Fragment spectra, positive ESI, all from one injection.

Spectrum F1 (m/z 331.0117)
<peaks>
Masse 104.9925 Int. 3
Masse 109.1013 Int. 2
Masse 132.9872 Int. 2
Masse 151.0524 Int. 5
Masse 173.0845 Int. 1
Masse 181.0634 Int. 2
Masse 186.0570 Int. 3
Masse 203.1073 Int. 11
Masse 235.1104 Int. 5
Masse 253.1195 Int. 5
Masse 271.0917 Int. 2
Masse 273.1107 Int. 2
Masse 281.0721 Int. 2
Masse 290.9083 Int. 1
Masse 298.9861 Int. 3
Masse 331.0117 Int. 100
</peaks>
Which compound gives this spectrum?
Losses from the precursor: CH4O to 298.9861. Low-mass fragments fit 109.1013 C8H13+. Formula: undetermined. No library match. RT 163 s.

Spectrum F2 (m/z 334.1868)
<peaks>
Masse 97.0647 Int. 24 <C6H9O+>
Masse 99.0441 Int. 42 <C5H7O2+>
Masse 101.0593 Int. 19 <C5H9O2+>
Masse 109.0651 Int. 9 <C7H9O+>
Masse 113.0600 Int. 19 <C6H9O2+>
Masse 115.0759 Int. 20 <C6H11O2+>
Masse 116.9384 Int. 7
Masse 131.0707 Int. 19 <C6H11O3+>
Masse 157.0868 Int. 13 <C8H13O3+>
Masse 169.0842 Int. 10
Masse 176.0663 Int. 100
Masse 180.9044 Int. 11
Masse 187.1234 Int. 9
Masse 215.1312 Int. 17 <C14H17NO+•>
Masse 274.1138 Int. 14
Masse 302.1397 Int. 13
Masse 316.1726 Int. 8
Masse 324.9137 Int. 9
</peaks>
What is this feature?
Likely formula C15H24O7 ([M+NH4]+, ion C15H28NO7+). This scan alone may not settle the call. (p = 0.74). RT 165 s.

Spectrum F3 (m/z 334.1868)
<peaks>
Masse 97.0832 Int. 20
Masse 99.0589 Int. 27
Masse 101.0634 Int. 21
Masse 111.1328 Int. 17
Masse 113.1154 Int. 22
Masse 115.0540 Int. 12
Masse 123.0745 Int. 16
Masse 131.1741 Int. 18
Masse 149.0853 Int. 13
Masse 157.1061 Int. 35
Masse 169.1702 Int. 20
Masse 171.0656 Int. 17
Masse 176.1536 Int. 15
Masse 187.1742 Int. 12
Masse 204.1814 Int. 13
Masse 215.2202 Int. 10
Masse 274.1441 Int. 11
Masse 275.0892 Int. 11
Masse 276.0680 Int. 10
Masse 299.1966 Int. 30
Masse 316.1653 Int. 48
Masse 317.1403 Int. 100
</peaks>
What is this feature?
Tentative composition C15H28NO7+. This scan alone may not settle the call. Much of the strong signal is not assigned to this ion. RT 166 s.

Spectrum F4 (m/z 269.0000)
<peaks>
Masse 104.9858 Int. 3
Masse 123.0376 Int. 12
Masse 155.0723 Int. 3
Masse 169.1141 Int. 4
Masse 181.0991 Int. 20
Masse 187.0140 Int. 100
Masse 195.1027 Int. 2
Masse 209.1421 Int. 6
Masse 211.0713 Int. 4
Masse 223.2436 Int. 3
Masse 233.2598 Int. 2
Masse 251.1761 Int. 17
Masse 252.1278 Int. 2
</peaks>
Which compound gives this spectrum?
Likely salt cluster ion: C6H9O6Na4+. This scan alone may not settle the call. (p = 0.91). RT 167 s.

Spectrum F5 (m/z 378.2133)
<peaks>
Masse 95.9453 Int. 25
Masse 97.0646 Int. 75 <C6H9O+>
Masse 99.0442 Int. 100 <C5H7O2+>
Masse 101.0599 Int. 45 <C5H9O2+>
Masse 113.0600 Int. 35 <C6H9O2+>
Masse 115.0755 Int. 40 <C6H11O2+>
Masse 123.0812 Int. 37 <C8H11O+>
Masse 132.8387 Int. 23
Masse 141.0921 Int. 49 <C8H13O2+>
Masse 173.0601 Int. 31 <C11H9O2+>
Masse 233.0839 Int. 29
Masse 241.0235 Int. 25
Masse 253.0966 Int. 23
Masse 290.1454 Int. 61
Masse 318.1414 Int. 46
Masse 333.3709 Int. 29
</peaks>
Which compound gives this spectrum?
Tentative composition C17H32NO8+. This ion alone may not settle the call. (p = 0.58). RT 167 s.

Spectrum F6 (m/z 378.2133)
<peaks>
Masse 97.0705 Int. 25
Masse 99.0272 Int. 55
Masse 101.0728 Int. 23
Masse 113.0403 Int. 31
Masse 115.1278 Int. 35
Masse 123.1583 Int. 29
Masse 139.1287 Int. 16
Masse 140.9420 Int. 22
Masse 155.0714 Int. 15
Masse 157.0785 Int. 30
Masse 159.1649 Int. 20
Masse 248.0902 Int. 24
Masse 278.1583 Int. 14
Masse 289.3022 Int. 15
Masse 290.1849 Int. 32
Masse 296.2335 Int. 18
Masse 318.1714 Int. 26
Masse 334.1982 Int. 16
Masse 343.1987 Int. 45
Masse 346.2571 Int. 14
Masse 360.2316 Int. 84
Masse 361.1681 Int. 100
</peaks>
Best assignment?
Tentative composition C17H32NO8+. This ion alone may not settle the call. RT 167 s.

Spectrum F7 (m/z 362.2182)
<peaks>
Masse 95.0849 Int. 13 <C7H11+>
Masse 97.0648 Int. 88 <C6H9O+>
Masse 99.0441 Int. 100 <C5H7O2+>
Masse 101.0598 Int. 65 <C5H9O2+>
Masse 109.0649 Int. 20 <C7H9O+>
Masse 109.1018 Int. 12 <C8H13+>
Masse 111.0435 Int. 14 <C6H7O2+>
Masse 111.0811 Int. 26 <C7H11O+>
Masse 113.0601 Int. 72 <C6H9O2+>
Masse 115.0754 Int. 43 <C6H11O2+>
Masse 123.0803 Int. 43 <C8H11O+>
Masse 131.0702 Int. 20 <C6H11O3+>
Masse 132.1387 Int. 11
Masse 137.0961 Int. 13 <C9H13O+>
Masse 141.0906 Int. 17 <C8H13O2+>
Masse 157.0863 Int. 26 <C8H13O3+>
Masse 165.0919 Int. 13 <C10H13O2+>
Masse 169.0857 Int. 25 <C9H13O3+>
Masse 201.0742 Int. 13
Masse 204.1794 Int. 15
Masse 212.8800 Int. 12
Masse 344.1937 Int. 14
</peaks>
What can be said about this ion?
Likely formula C17H28O7 ([M+NH4]+, ion C17H32NO7+). (p = 0.79). RT 172 s.

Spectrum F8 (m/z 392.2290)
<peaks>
Masse 95.0853 Int. 19 <C7H11+>
Masse 97.0648 Int. 90 <C6H9O+>
Masse 99.0440 Int. 100 <C5H7O2+>
Masse 101.0599 Int. 41 <C5H9O2+>
Masse 109.0648 Int. 20 <C7H9O+>
Masse 111.0442 Int. 16 <C6H7O2+>
Masse 111.0802 Int. 17 <C7H11O+>
Masse 113.0599 Int. 71 <C6H9O2+>
Masse 115.0755 Int. 50 <C6H11O2+>
Masse 121.1029 Int. 13
Masse 123.0807 Int. 43 <C8H11O+>
Masse 125.0599 Int. 24 <C7H9O2+>
Masse 125.0958 Int. 13 <C8H13O+>
Masse 127.0751 Int. 14 <C7H11O2+>
Masse 131.0712 Int. 18 <C6H11O3+>
Masse 135.0814 Int. 13 <C9H11O+>
Masse 139.0763 Int. 13 <C8H11O2+>
Masse 141.0906 Int. 14 <C8H13O2+>
Masse 157.0862 Int. 35 <C8H13O3+>
Masse 169.0859 Int. 22 <C9H13O3+>
Masse 214.2490 Int. 12
Masse 374.2263 Int. 17
</peaks>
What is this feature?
Tentative composition C18H34NO8+. (p = 0.64). RT 174 s.

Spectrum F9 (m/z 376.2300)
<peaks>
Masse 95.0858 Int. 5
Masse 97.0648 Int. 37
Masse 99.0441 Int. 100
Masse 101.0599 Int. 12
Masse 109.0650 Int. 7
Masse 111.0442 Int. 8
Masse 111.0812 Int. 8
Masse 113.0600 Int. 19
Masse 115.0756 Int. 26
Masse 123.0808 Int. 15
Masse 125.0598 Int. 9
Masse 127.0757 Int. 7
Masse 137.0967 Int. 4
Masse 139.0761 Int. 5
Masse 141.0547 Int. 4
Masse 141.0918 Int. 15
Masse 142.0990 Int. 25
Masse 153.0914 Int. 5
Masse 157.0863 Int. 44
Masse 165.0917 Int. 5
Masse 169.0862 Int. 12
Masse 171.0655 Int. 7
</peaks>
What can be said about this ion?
Candidate ion formulas, none certain: C16H35NNaO7+, score 0.75. The first would be C16H35NO7 as [M+Na]+. If C16H35NNaO7+: main product ions: 171.0655 C8H11O4+, 169.0862 C9H13O3+, 165.0917 C10H13O2+, 157.0863 C8H13O3+, 153.0914 C9H13O2+, 141.0918 C8H13O2+, 141.0547 C7H9O3+, 139.0761 C8H11O2+, 127.0757 C7H11O2+, 125.0598 C7H9O2+, 123.0808 C8H11O+, 115.0756 C6H11O2+, 113.0600 C6H9O2+, 111.0812 C7H11O+, 111.0442 C6H7O2+, 109.0650 C7H9O+, 101.0599 C5H9O2+, 99.0441 C5H7O2+, 97.0648 C6H9O+, 95.0858 C7H11+. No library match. RT 175 s.

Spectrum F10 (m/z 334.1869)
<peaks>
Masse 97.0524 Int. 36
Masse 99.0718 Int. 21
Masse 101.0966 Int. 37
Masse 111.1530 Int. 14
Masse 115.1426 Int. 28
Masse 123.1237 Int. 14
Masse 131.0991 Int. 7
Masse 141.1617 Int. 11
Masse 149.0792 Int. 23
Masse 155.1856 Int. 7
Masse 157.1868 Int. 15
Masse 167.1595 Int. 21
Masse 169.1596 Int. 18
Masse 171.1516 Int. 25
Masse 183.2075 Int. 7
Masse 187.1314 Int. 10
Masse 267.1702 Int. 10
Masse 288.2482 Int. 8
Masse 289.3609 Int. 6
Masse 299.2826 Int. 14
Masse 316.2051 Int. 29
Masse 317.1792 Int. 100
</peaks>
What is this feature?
The ion is C15H28NO7+. This scan alone may not settle the call. Much of the strong signal is not assigned to this ion. RT 177 s.

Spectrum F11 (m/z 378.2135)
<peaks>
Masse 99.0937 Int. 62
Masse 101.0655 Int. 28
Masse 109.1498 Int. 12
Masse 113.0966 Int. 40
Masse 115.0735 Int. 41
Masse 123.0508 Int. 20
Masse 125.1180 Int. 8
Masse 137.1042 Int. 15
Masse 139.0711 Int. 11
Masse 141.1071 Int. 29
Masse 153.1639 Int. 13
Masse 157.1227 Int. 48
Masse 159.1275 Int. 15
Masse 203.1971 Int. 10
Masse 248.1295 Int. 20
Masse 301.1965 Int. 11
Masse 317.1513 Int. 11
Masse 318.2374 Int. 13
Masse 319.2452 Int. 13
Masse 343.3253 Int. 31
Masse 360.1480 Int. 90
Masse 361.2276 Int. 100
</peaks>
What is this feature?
Low-mass fragments fit 157.1227 C9H17O2+, 153.1639 C11H21+, 113.0966 C7H13O+. Formula: undetermined. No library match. RT 177 s.

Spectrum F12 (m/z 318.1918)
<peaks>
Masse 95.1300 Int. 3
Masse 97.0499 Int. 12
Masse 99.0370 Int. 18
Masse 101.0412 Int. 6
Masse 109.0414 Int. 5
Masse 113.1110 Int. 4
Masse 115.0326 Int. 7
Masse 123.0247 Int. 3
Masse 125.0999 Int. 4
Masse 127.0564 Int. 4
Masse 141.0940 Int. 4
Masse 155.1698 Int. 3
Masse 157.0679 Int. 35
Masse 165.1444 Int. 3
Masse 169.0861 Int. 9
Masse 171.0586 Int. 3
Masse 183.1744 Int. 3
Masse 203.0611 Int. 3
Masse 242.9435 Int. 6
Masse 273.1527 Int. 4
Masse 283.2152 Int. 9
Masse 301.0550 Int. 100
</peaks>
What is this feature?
The ion is C15H28NO6+. This scan alone may not settle the call. Much of the strong signal is not assigned to this ion. RT 180 s.

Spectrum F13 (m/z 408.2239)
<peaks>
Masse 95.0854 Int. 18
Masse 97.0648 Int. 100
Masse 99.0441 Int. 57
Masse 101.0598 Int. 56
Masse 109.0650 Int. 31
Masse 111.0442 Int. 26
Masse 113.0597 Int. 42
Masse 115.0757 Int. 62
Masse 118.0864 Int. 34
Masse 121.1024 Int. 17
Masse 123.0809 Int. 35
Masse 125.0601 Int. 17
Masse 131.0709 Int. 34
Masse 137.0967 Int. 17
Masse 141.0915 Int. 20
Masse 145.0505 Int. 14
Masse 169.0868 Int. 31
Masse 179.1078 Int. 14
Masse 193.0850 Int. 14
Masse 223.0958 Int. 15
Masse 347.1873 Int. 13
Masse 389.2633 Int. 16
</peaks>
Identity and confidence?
Candidate ion formulas, none certain: C18H34NO9+, score 0.73. If C18H34NO9+: peaks explained: 179.1078 C11H15O2+, 169.0868 C9H13O3+, 145.0505 C6H9O4+, 141.0915 C8H13O2+, 137.0967 C9H13O+, 131.0709 C6H11O3+, 125.0601 C7H9O2+, 123.0809 C8H11O+, 121.1024 C9H13+, 115.0757 C6H11O2+, 113.0597 C6H9O2+, 111.0442 C6H7O2+, 109.0650 C7H9O+, 101.0598 C5H9O2+, 99.0441 C5H7O2+, 97.0648 C6H9O+, 95.0854 C7H11+. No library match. RT 180 s.

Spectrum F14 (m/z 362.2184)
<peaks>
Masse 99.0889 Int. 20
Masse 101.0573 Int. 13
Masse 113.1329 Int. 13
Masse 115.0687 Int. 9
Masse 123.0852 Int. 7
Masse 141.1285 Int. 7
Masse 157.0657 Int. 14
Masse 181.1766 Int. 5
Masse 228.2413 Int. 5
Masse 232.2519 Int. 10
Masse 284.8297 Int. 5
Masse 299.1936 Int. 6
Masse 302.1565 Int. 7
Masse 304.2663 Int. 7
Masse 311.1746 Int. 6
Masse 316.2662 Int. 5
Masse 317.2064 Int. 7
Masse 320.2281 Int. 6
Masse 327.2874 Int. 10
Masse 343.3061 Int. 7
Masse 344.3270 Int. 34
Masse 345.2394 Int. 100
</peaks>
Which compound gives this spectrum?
The ion is C17H32NO7+. This scan alone may not settle the call. Much of the strong signal is not assigned to this ion. RT 184 s.

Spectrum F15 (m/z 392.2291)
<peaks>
Masse 95.0856 Int. 18 <C7H11+>
Masse 97.0648 Int. 66 <C6H9O+>
Masse 99.0440 Int. 100 <C5H7O2+>
Masse 101.0597 Int. 36 <C5H9O2+>
Masse 109.0655 Int. 18 <C7H9O+>
Masse 111.0442 Int. 14 <C6H7O2+>
Masse 111.0805 Int. 29 <C7H11O+>
Masse 113.0600 Int. 63 <C6H9O2+>
Masse 115.0755 Int. 49 <C6H11O2+>
Masse 123.0802 Int. 25 <C8H11O+>
Masse 127.0754 Int. 15 <C7H11O2+>
Masse 131.0702 Int. 28 <C6H11O3+>
Masse 149.0234 Int. 20 <C8H5O3+>
Masse 157.0857 Int. 18 <C8H13O3+>
Masse 216.1827 Int. 12
Masse 283.7775 Int. 10
Masse 290.9160 Int. 9
Masse 359.6622 Int. 12
</peaks>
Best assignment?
Tentative composition C18H34NO8+. (p = 0.64). RT 184 s.

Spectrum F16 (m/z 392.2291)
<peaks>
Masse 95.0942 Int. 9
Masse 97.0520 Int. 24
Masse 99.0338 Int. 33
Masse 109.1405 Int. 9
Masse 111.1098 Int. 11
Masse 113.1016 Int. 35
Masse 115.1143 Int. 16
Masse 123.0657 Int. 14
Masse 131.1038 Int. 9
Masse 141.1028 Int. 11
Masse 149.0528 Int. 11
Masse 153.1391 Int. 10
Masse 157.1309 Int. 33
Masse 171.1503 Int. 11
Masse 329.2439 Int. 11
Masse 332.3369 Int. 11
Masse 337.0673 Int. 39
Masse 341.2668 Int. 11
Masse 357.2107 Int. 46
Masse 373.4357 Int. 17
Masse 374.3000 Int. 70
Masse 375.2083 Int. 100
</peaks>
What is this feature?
Tentative composition C19H30N5O4+. This scan alone may not settle the call. Much of the strong signal is not assigned to this ion. RT 184 s.

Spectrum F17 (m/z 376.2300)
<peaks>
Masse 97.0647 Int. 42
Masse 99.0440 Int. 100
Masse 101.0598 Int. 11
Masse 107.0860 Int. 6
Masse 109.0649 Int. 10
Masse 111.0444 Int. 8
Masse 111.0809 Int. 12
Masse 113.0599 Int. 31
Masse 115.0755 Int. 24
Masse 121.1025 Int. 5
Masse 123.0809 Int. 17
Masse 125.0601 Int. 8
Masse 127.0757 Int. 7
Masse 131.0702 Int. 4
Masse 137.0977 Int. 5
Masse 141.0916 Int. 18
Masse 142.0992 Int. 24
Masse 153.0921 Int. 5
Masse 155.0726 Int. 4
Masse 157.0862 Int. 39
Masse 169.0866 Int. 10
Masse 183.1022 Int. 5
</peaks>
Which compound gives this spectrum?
Candidate ion formulas, none certain: C16H35NNaO7+, score 0.73. The first would be C16H35NO7 as [M+Na]+. If C16H35NNaO7+: fragment formulas: 183.1022 C10H15O3+, 169.0866 C9H13O3+, 157.0862 C8H13O3+, 153.0921 C9H13O2+, 141.0916 C8H13O2+, 131.0702 C6H11O3+, 127.0757 C7H11O2+, 125.0601 C7H9O2+, 123.0809 C8H11O+, 115.0755 C6H11O2+, 113.0599 C6H9O2+, 111.0809 C7H11O+, 111.0444 C6H7O2+, 109.0649 C7H9O+, 107.0860 C8H11+, 101.0598 C5H9O2+, 99.0440 C5H7O2+, 97.0647 C6H9O+. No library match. RT 185 s.

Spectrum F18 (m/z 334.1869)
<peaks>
Masse 92.1045 Int. 12
Masse 97.0647 Int. 100 <C6H9O+>
Masse 99.0441 Int. 52 <C5H7O2+>
Masse 101.0598 Int. 49 <C5H9O2+>
Masse 109.0651 Int. 20 <C7H9O+>
Masse 111.0806 Int. 24 <C7H11O+>
Masse 113.0601 Int. 46 <C6H9O2+>
Masse 115.0760 Int. 34 <C6H11O2+>
Masse 118.9104 Int. 13
Masse 121.0451 Int. 12
Masse 123.0808 Int. 19 <C8H11O+>
Masse 131.0703 Int. 45 <C6H11O3+>
Masse 137.0957 Int. 19 <C9H13O+>
Masse 169.0863 Int. 32 <C9H13O3+>
Masse 200.8289 Int. 12
Masse 215.1293 Int. 13 <C11H19O4+>
Masse 225.8839 Int. 11
Masse 230.9021 Int. 11
Masse 230.9931 Int. 14
</peaks>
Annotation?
Likely formula C15H24O7 ([M+NH4]+, ion C15H28NO7+). This scan alone may not settle the call. (p = 0.75). RT 187 s.

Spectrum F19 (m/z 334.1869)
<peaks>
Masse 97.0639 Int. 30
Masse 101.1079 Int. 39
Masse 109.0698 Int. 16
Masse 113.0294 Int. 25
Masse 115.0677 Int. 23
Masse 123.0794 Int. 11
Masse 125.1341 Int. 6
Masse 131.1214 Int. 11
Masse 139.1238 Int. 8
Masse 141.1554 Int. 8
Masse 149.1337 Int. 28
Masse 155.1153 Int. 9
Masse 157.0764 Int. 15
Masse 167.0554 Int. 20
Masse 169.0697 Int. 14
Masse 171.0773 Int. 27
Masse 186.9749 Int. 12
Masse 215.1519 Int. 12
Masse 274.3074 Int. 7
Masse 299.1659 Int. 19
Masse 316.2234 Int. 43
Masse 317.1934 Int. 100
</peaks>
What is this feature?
The ion is C15H28NO7+. This scan alone may not settle the call. Much of the strong signal is not assigned to this ion. RT 187 s.

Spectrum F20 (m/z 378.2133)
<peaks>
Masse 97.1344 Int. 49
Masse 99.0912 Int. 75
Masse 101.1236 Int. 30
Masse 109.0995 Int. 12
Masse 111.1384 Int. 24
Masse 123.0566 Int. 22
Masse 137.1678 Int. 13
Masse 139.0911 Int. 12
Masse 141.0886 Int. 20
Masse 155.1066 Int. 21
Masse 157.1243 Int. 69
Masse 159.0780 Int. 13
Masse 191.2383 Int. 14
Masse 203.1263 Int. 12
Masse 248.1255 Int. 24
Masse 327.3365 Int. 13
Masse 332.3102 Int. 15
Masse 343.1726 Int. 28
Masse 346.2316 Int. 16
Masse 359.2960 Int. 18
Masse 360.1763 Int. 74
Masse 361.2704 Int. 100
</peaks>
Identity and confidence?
Low-mass fragments fit 99.0912 C5H11N2+. Formula: undetermined. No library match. RT 188 s.

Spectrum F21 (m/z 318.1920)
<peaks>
Masse 95.0855 Int. 7 <C7H11+>
Masse 97.0648 Int. 42 <C6H9O+>
Masse 99.0441 Int. 100 <C5H7O2+>
Masse 101.0598 Int. 14 <C5H9O2+>
Masse 109.0649 Int. 5 <C7H9O+>
Masse 109.1006 Int. 3
Masse 111.0445 Int. 4
Masse 111.0806 Int. 5 <C7H11O+>
Masse 113.0600 Int. 14 <C6H9O2+>
Masse 115.0755 Int. 34 <C6H11O2+>
Masse 123.0808 Int. 8 <C8H11O+>
Masse 125.0602 Int. 4
Masse 127.0754 Int. 5 <C7H11O2+>
Masse 137.0967 Int. 5 <C9H13O+>
Masse 141.0919 Int. 7 <C8H13O2+>
Masse 157.0863 Int. 35 <C8H13O3+>
Masse 169.0859 Int. 6 <C9H13O3+>
Masse 176.0927 Int. 3
Masse 203.0919 Int. 4
Masse 216.1240 Int. 3
Masse 217.1276 Int. 6
Masse 318.1928 Int. 10 <C15H28NO6+ (precursor)>
</peaks>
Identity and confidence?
Likely formula C15H24O6 ([M+NH4]+, ion C15H28NO6+). (p = 0.87). RT 190 s.
Ranked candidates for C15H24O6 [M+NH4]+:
  CC=COC1C(C2COC(C)(C)O2)OC2OC(C)(C)OC21 (11%)
  something else (89%)

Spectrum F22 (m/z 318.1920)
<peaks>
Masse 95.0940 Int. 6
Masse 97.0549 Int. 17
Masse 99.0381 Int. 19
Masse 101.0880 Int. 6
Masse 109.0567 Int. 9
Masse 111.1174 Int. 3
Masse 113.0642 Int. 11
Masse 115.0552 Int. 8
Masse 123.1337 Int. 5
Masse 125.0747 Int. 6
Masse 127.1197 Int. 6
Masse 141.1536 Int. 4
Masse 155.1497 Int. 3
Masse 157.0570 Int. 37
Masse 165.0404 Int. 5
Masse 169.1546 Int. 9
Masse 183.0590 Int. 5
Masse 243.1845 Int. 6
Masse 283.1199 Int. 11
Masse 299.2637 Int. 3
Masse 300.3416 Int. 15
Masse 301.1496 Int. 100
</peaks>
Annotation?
Tentative composition C15H28NO6+. This scan alone may not settle the call. RT 191 s.

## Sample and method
Source: Homo sapiens
MS platform: LTQ Velos ETD
Run details: material: blood plasma; method: LC-MS/MS lipidomics, positive mode
Title: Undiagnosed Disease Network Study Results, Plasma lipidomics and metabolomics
